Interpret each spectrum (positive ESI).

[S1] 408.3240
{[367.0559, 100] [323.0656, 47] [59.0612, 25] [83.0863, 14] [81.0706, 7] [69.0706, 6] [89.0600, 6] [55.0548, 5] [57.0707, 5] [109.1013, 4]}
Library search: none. No confident formula. Small ions: 89.0600 C4H9O2+, 83.0863 C6H11+, 81.0706 C6H9+, 69.0706 C5H9+, 59.0612 C2H7N2+. Retention 3.3 min.

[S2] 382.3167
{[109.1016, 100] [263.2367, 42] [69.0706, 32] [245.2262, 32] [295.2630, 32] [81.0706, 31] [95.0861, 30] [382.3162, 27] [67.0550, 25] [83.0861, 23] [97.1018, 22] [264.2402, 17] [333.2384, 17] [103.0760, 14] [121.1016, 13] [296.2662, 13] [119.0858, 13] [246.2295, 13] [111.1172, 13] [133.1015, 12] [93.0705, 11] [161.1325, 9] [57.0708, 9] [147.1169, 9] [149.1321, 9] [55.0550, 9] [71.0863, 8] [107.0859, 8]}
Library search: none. No confident formula. Small ions: 161.1325 C12H17+, 147.1169 C11H15+, 133.1015 C10H13+, 121.1016 C9H13+, 119.0858 C9H11+, 111.1172 C8H15+, 109.1016 C8H13+, 107.0859 C8H11+, 97.1018 C7H13+, 95.0861 C7H11+, 93.0705 C7H9+, 83.0861 C6H11+, 81.0706 C6H9+, 71.0863 C5H11+, 69.0706 C5H9+, 67.0550 C5H7+, 57.0708 C4H9+, 55.0550 C4H7+. Retention 3.3 min.

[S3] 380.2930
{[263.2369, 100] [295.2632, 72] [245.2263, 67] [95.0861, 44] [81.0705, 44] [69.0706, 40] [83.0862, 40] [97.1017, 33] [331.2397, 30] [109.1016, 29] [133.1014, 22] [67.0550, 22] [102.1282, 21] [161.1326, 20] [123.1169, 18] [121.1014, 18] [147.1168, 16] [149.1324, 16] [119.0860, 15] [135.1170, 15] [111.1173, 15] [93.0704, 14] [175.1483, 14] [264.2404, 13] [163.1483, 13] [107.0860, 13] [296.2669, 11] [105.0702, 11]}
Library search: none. Candidate ion formulas, none certain: C19H43NO4P+ (score 0.33, explains 100%). Small ions: 163.1483 C12H19+, 161.1326 C12H17+, 149.1324 C11H17+, 147.1168 C11H15+, 135.1170 C10H15+, 133.1014 C10H13+, 123.1169 C9H15+, 121.1014 C9H13+, 119.0860 C9H11+, 111.1173 C8H15+, 109.1016 C8H13+, 107.0860 C8H11+, 105.0702 C8H9+, 102.1282 C6H16N+, 97.1017 C7H13+, 95.0861 C7H11+, 93.0704 C7H9+, 83.0862 C6H11+, 81.0705 C6H9+, 69.0706 C5H9+, 67.0550 C5H7+. Retention 3.3 min.

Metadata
Organism or sample type: Homo sapiens
Extract: chloroform/methanol (2:1)
Material: plasma
Dataset: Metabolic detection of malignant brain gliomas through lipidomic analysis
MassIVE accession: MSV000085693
